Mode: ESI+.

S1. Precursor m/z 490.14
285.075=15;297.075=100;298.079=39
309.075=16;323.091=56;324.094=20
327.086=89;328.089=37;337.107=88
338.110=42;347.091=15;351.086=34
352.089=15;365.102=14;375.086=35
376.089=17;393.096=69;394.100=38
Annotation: Ion formula probably C24H25O11+. The selected precursor is its M+1 isotope peak. Retention time: 2.6 min.

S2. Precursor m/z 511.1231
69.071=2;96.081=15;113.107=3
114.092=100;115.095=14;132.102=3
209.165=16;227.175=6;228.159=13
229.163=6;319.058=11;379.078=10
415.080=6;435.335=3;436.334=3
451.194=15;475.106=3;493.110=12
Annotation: By mass alone: 114.092 C6H12NO+, 96.081 C6H10N+. Retention time: 2.6 min.

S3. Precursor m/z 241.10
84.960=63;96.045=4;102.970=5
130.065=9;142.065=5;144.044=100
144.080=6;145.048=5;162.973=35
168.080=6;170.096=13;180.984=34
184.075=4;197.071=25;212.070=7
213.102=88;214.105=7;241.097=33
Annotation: Not annotated. Retention time: 2.6 min.

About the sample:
Organism: Euphorbiaceae
Acquired on: Q-Exactive Plus
Study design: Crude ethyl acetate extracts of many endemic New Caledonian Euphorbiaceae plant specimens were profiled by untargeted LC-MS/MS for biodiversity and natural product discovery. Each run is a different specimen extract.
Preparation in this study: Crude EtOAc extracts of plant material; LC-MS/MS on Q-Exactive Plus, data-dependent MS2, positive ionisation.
Setting: New Caledonia
Extract: ethyl acetate
Method: Q-Exactive Plus, ddMS2, positive mode
Material: plant crude extract
Project: New Caledonian Euphorbiaceae part2
Accession: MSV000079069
